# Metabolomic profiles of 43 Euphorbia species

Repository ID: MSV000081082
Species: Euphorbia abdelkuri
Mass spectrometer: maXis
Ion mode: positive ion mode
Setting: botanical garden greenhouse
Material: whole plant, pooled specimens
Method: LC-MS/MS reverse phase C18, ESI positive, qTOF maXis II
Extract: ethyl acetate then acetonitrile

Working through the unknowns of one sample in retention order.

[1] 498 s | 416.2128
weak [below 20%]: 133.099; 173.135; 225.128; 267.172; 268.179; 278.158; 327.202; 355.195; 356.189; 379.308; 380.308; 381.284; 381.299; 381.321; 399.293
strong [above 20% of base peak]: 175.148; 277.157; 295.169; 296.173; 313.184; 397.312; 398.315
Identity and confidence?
Best ion formula, uncertain: C24H31O6+. What was isolated is the M+1 isotope of that ion.

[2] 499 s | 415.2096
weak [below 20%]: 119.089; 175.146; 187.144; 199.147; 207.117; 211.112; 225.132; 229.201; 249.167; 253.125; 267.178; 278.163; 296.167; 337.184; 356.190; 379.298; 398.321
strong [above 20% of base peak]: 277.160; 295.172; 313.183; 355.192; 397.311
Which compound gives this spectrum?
The ion is C24H31O6+.

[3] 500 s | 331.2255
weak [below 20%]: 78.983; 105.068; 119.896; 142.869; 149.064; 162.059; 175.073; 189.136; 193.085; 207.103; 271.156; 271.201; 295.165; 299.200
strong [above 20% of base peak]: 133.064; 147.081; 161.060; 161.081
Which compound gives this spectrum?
Losses from the precursor: CH4O to 299.200.

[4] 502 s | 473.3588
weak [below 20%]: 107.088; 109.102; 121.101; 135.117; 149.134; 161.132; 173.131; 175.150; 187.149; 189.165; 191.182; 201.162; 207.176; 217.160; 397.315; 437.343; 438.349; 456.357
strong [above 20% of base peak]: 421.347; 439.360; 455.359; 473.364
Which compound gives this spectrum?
By mass alone: 173.131 C13H17+.

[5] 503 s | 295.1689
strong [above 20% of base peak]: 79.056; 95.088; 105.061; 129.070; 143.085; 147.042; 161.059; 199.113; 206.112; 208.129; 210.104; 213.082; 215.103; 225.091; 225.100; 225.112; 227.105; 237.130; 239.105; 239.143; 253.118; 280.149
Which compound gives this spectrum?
Losses from the precursor: C4H8 to 239.105, C5H8 to 227.105. By mass alone: 129.070 C10H9+.

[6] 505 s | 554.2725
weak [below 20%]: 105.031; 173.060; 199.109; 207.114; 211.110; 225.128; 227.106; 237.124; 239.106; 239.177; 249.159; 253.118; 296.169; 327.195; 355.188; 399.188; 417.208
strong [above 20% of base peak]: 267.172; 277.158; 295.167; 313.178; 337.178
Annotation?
Likely formula C31H36O8 ([M+NH4]+, ion C31H40NO8+). Class: Prenol lipids.
Annotated peaks: 355.188 C22H27O4+; 337.178 C22H25O3+; 313.178 C20H25O3+; 295.167 C20H23O2+; 277.158 C20H21O+; 267.172 C19H23O+; 211.110 C15H15O+

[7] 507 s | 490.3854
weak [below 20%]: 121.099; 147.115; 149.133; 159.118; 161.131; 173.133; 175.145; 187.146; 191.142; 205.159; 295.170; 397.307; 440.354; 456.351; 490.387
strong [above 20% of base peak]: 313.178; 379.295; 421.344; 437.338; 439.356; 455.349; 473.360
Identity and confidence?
The ion is C30H52NO4+. This scan alone may not settle the call.

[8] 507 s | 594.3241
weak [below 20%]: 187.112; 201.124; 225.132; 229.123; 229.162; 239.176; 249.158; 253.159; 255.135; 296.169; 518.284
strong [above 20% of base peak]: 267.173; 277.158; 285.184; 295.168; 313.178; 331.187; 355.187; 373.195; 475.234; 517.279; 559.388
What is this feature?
The ion is C31H48NO10+.

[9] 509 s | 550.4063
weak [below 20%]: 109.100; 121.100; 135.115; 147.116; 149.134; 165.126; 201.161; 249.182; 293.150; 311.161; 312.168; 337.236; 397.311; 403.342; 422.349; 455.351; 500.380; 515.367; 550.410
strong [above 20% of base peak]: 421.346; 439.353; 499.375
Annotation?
Likely formula C32H52O6 ([M+NH4]+, ion C32H56NO6+).

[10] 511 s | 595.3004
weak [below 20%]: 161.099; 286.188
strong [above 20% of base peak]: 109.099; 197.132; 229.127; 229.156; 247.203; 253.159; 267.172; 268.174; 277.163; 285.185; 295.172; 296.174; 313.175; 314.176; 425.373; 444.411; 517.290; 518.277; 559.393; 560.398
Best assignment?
No confident match or formula.

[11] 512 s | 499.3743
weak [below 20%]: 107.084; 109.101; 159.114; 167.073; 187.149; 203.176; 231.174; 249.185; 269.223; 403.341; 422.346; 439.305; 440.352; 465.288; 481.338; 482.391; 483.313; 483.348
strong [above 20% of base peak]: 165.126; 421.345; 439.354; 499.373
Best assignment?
Best ion formula, uncertain: C32H51O4+.

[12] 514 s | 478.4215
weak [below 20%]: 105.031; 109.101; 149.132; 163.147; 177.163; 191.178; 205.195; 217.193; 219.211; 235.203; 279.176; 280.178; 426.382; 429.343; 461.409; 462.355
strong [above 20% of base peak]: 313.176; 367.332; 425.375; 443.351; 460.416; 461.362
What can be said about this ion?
By mass alone: 163.147 C12H19+.

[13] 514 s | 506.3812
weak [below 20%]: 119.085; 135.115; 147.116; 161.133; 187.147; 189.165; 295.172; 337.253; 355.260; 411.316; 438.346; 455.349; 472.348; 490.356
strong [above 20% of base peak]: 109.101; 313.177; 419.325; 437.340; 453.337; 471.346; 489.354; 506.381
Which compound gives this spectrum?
Best ion formula, uncertain: C30H52NO5+.

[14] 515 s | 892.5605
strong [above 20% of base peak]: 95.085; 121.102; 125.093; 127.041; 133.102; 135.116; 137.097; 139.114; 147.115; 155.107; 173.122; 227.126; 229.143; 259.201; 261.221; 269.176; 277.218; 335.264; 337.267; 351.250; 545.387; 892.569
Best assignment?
By mass alone: 135.116 C10H15+, 95.085 C7H11+.

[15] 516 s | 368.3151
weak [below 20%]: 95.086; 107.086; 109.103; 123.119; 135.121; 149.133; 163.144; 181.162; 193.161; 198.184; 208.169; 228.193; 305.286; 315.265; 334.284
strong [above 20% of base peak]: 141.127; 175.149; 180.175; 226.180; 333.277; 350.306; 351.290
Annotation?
Best ion formula, uncertain: C22H42NO3+. This spectrum alone may not be enough to confirm it.

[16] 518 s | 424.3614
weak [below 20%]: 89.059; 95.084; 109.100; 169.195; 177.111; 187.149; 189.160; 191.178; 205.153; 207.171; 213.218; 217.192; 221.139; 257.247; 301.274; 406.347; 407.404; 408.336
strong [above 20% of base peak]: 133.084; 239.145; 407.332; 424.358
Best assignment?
[M+NH4]+ of C22H46O6; probably Laureth-5, CCCCCCCCCCCCOCCOCCOCCOCCOCCO or a near isomer. Class: Organooxygen compounds.
Possible structures for C22H46O6 [M+NH4]+ (probability): Laureth-5, CCCCCCCCCCCCOCCOCCOCCOCCOCCO: 0.78; CCCCCCCCC(C)CCOCCOCCOCCOCCOCCO: 0.03; something else: 0.19
Annotated peaks: 424.358 precursor; 407.332 C22H47O6+ loss of NH3; 169.195 C12H25+; 109.100 C8H13+

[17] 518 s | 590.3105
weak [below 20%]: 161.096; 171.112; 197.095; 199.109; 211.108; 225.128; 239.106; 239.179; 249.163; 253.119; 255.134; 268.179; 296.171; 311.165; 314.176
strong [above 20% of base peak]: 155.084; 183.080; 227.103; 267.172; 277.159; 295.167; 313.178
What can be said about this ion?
No confident match or formula.

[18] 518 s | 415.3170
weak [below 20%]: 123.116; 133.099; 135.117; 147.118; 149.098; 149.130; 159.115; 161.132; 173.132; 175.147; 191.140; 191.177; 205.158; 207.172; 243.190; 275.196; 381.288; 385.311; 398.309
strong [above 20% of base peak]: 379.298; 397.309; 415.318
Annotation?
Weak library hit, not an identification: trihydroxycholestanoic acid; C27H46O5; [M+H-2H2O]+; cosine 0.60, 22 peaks. Tentative formulas, best first: C27H43O3+ (39% of fragment height). Assuming C27H43O3+: fragments: 397.309 C27H41O2+, 379.298 C27H39O+, 207.172 C14H23O+, 205.158 C14H21O+, 175.147 C13H19+, 135.117 C10H15+, 123.116 C9H15+.

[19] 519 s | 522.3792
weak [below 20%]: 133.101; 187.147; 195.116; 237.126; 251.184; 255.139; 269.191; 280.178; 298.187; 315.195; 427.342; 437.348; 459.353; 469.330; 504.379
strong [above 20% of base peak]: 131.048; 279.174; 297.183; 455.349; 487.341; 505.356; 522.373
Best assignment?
Losses from the precursor: H2O + NH3 to 487.341.

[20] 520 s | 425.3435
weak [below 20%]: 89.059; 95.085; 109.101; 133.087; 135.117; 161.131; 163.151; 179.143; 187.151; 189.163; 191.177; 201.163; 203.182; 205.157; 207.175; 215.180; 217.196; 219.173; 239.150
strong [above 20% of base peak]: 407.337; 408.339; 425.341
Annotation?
By mass alone: 161.131 C12H17+, 109.101 C8H13+, 95.085 C7H11+, 89.059 C4H9O2+. Often a marker: 89.059 (polyethylene glycol unit); isomers are possible.

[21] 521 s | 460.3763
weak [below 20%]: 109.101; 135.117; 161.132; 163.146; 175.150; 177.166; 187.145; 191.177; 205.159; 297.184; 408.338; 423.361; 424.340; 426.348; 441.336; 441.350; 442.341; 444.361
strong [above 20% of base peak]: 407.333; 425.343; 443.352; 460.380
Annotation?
The ion is C29H50NO3+. This scan alone may not settle the call.

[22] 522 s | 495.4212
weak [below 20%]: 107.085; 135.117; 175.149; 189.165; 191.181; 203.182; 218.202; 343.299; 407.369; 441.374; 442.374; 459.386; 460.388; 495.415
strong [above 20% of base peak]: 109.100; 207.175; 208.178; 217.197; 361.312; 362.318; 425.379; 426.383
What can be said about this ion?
By mass alone: 109.100 C8H13+, 107.085 C8H11+.
